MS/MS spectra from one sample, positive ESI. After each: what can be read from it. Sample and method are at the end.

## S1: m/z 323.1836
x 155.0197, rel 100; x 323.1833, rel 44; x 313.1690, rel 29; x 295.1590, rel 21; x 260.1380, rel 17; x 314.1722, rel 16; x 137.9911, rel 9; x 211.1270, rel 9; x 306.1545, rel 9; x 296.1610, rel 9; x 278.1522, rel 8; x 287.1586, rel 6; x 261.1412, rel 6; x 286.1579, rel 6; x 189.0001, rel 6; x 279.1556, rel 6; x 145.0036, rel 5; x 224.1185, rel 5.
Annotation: Tentative formulas, best first: C14H31N2O2S2+, score 0.12. RT = 246 s

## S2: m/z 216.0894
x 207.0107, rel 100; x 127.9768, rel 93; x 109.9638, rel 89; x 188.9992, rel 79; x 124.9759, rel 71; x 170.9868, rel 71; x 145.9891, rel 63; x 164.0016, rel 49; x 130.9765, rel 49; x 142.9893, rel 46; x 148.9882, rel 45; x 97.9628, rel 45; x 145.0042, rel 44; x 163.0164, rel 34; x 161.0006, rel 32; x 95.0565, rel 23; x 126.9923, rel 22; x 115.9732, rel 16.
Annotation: Reads as calcium adduct ion (CaC6H19NO3Na+). (p = 0.52). RT = 247 s

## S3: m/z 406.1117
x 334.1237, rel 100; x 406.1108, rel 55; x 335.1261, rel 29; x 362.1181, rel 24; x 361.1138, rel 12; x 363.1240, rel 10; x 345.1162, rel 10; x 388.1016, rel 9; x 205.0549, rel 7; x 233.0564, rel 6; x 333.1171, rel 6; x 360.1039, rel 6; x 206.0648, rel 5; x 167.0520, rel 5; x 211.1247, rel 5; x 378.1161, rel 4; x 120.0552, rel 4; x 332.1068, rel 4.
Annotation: Unassigned. RT = 255 s

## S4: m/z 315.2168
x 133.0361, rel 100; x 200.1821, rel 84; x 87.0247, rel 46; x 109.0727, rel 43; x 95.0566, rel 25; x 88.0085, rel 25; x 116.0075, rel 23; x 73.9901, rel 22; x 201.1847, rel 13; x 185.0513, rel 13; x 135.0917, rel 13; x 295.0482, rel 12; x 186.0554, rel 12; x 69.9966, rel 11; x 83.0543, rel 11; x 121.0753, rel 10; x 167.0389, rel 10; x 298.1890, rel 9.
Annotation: Fragments with one fitting formula: 135.0917 C8H11N2+. RT = 262 s

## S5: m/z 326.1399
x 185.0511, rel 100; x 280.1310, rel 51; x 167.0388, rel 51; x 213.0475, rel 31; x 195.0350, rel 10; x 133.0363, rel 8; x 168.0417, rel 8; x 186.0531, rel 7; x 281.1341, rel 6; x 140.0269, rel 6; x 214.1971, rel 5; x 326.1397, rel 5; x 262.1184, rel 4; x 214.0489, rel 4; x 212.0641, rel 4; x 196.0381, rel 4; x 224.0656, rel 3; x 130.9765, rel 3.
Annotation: Tentative composition C19H20NO4+. Some main peaks are unassigned, so the spectrum may be mixed. RT = 278 s

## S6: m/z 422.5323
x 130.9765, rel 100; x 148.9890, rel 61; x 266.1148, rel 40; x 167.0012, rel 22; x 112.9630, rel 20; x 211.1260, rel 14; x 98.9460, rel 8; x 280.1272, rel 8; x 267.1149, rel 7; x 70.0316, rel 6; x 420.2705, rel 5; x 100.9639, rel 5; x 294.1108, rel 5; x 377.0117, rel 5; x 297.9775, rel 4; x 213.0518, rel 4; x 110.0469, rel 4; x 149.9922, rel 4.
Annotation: Reads as inorganic or metal-containing ion. This scan alone may not settle the call. (p = 0.78). RT = 282 s

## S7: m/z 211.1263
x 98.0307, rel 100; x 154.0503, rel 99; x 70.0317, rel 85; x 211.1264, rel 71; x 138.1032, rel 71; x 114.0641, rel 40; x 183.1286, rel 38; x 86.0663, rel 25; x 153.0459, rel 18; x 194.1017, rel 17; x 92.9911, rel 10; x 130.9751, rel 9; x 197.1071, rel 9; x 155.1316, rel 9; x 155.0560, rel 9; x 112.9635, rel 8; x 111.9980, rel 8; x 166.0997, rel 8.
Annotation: Unknown. RT = 283 s

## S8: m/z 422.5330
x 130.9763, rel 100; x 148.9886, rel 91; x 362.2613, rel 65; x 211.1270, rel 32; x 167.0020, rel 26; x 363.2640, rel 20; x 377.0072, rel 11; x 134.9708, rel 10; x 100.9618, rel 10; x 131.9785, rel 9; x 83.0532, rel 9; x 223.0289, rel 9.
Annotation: Reads as inorganic or metal-containing ion. (p = 0.80). RT = 319 s

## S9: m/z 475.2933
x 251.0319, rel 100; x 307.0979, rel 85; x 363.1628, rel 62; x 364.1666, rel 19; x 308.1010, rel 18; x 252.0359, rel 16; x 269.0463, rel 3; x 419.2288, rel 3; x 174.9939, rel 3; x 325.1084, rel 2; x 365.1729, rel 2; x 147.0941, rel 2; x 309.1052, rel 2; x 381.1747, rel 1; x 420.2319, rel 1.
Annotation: Tentative composition C26H35N8O+. Another ion of the same compound would help confirm this. Some main peaks are unassigned, so the spectrum may be mixed. RT = 341 s

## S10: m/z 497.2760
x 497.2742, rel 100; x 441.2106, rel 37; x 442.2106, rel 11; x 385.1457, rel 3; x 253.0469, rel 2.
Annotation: Tentative composition C26H34N8NaO+. This scan alone may not settle the call. (p = 0.78). RT = 341 s

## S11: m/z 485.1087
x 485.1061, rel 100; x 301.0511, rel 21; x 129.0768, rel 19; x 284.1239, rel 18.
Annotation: Reads as siloxane background ion. This scan alone may not settle the call. (p = 0.93). RT = 348 s

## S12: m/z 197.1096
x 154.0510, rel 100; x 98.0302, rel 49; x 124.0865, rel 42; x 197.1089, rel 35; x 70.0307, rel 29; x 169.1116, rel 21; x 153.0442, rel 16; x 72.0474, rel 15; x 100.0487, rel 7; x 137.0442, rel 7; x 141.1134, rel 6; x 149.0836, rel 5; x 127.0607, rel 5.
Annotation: Unassigned. RT = 349 s

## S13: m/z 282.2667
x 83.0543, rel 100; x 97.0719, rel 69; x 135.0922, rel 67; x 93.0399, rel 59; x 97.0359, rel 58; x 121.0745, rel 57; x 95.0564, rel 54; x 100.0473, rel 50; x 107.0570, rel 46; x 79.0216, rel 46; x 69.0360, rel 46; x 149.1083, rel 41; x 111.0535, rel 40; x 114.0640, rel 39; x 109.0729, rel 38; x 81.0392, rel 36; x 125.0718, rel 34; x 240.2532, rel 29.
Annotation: Unassigned. RT = 358 s

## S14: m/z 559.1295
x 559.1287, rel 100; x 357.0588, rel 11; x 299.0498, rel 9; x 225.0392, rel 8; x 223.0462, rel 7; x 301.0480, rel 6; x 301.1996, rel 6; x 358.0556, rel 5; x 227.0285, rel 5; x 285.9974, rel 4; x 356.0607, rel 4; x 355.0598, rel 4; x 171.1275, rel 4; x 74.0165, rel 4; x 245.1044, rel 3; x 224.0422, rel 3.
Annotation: Tentative composition C26H25ClN6NaO3S+. This scan alone may not settle the call. (p = 0.69). RT = 373 s.
Possible structures for C26H25ClN6O3S [M+Na]+ (probability): N#CCCN(C1CCCC1)S(=O)(=O)c1ccc(Nc2ncc3c(n2)-c2ccc(Cl)cc2NC(=O)C3)cc1: 0.08 | [C-]#[N+]CCN(C1CCCC1)S(=O)(=O)c1ccc(Nc2ncc3c(n2)-c2ccc(Cl)cc2NC(=O)C3)cc1: 0.03 | something else: 0.89

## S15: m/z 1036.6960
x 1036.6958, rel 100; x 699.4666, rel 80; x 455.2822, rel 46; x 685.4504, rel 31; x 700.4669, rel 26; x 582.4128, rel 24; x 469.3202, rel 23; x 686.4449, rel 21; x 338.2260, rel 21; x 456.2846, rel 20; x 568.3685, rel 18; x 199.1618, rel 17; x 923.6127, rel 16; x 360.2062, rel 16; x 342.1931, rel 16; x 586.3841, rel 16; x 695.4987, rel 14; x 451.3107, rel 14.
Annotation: Tentative composition C53H94N7O13+. Another ion of the same compound would help confirm this. (p = 0.62). RT = 377 s

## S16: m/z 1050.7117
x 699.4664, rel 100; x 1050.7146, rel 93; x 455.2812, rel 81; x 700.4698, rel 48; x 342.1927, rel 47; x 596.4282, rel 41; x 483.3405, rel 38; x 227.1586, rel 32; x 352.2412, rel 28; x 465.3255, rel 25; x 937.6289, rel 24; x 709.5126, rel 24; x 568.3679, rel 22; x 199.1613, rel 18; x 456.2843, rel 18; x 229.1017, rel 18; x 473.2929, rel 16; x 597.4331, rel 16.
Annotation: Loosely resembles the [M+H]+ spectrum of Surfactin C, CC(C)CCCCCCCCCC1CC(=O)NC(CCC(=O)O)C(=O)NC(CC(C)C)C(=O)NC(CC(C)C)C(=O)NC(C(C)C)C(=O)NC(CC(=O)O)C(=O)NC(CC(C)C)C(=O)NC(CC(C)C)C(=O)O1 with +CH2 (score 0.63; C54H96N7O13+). RT = 392 s

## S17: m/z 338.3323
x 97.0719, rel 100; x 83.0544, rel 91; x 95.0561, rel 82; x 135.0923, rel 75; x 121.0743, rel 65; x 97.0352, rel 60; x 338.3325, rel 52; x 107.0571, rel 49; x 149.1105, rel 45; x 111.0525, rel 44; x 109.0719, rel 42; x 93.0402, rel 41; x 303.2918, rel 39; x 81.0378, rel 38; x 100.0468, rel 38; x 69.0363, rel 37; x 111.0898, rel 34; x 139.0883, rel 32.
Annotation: Unknown. RT = 411 s

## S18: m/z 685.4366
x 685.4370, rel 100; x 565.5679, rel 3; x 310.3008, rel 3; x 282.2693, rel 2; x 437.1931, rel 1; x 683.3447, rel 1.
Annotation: Tentative composition C37H67O7P2+. This scan alone may not settle the call. RT = 434 s

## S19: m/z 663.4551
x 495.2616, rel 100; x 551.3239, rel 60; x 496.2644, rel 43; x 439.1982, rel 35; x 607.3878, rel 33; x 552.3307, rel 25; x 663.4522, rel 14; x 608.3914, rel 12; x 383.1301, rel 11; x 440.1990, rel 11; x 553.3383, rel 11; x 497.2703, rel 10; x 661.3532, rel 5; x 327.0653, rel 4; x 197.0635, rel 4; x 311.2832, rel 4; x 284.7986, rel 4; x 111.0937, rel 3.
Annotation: Composition C42H64O4P+; not identified further. This scan alone may not settle the call. RT = 438 s

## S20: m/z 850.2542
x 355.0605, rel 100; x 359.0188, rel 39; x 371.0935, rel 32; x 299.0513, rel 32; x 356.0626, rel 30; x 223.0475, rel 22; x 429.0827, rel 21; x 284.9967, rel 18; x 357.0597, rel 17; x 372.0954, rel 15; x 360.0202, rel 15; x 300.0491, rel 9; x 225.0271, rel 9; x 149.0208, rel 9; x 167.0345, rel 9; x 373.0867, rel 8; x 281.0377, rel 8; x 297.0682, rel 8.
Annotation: Tentative composition C42H44NO18+. Another ion of the same compound would help confirm this. (p = 0.77). RT = 456 s

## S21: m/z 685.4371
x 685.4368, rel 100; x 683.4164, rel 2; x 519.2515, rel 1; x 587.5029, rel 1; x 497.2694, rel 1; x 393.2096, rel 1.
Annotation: Composition C42H63NaO4P+; not identified further. Another ion of the same compound would help confirm this. RT = 494 s

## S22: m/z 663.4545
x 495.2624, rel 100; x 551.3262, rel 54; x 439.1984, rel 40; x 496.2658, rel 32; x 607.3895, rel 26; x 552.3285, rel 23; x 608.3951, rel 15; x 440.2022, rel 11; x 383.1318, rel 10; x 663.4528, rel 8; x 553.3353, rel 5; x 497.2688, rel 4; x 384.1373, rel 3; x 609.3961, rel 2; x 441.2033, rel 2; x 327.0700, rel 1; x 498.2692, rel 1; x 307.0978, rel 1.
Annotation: Composition C42H64O4P+; not identified further. This scan alone may not settle the call. RT = 502 s

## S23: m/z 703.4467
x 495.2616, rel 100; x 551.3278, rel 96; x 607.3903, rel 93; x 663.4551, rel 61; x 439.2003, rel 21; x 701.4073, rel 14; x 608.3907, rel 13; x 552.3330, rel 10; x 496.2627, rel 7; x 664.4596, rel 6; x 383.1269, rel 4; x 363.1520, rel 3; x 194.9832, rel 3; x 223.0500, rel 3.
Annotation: Tentative composition C42H65NaO5P+. (p = 0.87). RT = 507 s

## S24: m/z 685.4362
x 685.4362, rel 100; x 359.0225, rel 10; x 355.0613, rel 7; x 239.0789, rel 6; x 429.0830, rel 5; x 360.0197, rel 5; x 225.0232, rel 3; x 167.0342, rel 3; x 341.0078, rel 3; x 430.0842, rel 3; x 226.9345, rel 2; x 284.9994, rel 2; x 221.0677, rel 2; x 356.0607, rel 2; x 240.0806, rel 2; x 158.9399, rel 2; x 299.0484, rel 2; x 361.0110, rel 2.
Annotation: Tentative composition C42H63NaO4P+. Another ion of the same compound would help confirm this. RT = 531 s

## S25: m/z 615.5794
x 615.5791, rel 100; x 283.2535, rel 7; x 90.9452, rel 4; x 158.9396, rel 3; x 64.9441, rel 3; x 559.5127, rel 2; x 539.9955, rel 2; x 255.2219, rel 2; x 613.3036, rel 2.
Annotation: Tentative composition C38H76N2NaO2+. This scan alone may not settle the call. RT = 532 s

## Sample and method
Study organism: Skin microbe isolates
Mass spectrometer: impact HD
Preparation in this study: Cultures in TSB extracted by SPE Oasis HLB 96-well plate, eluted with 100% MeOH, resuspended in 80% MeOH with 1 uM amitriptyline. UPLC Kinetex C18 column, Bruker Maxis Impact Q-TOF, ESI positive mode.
Material: culture extract of skin isolate
Medium: TSB
Extract: SPE HLB, 100% MeOH elution
Setting: human skin isolate
Study: Human Skin Microbiome Isolates
Keywords: Microorganisms, Human skin, Skin isolates, Skin microbiome
